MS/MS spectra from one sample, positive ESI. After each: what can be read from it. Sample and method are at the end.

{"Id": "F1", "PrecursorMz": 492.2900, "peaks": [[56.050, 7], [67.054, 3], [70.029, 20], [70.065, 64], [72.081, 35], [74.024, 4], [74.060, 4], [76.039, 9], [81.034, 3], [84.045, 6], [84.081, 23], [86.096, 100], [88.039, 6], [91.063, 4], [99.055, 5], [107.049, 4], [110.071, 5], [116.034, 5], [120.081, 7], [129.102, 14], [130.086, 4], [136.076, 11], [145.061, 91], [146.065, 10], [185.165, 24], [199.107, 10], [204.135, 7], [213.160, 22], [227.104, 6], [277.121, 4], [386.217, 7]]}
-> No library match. No confident formula. By mass alone: 145.061 C5H9N2O3+, 136.076 C8H10NO+, 129.102 C6H13N2O+, 120.081 C8H10N+, 116.034 C4H6NO3+, 110.071 C5H8N3+, 88.039 C3H6NO2+, 86.096 C5H12N+, 84.081 C5H10N+, 84.045 C4H6NO+, 76.039 C2H6NO2+, 72.081 C4H10N+, 70.065 C4H8N+, 70.029 C3H4NO+, 56.050 C3H6N+. RT = 4.2 min

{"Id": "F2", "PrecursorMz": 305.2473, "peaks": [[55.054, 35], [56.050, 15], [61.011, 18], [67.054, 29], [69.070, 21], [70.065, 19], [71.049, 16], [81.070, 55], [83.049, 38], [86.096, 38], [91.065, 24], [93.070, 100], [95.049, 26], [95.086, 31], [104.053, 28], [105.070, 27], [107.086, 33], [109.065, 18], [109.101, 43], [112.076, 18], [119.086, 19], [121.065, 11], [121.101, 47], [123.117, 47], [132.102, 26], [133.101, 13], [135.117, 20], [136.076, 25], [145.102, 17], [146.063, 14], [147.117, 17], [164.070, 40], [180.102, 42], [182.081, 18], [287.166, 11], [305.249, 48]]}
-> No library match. No confident formula. By mass alone: 147.117 C11H15+, 145.102 C11H13+, 135.117 C10H15+, 133.101 C10H13+, 123.117 C9H15+, 121.101 C9H13+, 121.065 C8H9O+, 119.086 C9H11+, 109.101 C8H13+, 109.065 C7H9O+, 107.086 C8H11+, 105.070 C8H9+, 95.086 C7H11+, 95.049 C6H7O+, 93.070 C7H9+, 86.096 C5H12N+, 83.049 C5H7O+, 81.070 C6H9+, 71.049 C4H7O+, 70.065 C4H8N+, 69.070 C5H9+, 67.054 C5H7+, 56.050 C3H6N+, 55.054 C4H7+. RT = 4.5 min

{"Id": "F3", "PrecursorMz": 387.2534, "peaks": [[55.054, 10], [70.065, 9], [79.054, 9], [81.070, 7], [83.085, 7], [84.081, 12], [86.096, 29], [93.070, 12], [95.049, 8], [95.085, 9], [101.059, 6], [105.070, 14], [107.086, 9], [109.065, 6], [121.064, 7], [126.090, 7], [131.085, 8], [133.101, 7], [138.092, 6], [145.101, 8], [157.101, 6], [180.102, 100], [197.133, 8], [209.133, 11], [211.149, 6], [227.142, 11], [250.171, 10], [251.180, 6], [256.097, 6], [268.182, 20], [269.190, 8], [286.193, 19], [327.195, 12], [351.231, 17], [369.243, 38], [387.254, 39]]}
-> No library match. No confident formula. Neutral losses: H2O to 369.243. By mass alone: 157.101 C12H13+, 145.101 C11H13+, 133.101 C10H13+, 131.085 C10H11+, 109.065 C7H9O+, 107.086 C8H11+, 105.070 C8H9+, 101.059 C5H9O2+, 95.085 C7H11+, 95.049 C6H7O+, 93.070 C7H9+, 86.096 C5H12N+, 84.081 C5H10N+, 83.085 C6H11+, 81.070 C6H9+, 79.054 C6H7+, 70.065 C4H8N+, 55.054 C4H7+. RT = 4.6 min

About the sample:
Organism: Mus musculus
MS platform: Q Exactive
Preparation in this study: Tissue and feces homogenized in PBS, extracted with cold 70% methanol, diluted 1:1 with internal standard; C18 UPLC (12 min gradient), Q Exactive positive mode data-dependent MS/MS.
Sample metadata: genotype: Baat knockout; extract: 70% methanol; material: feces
Dataset: BAAT knockout mouse metabolome
Accession: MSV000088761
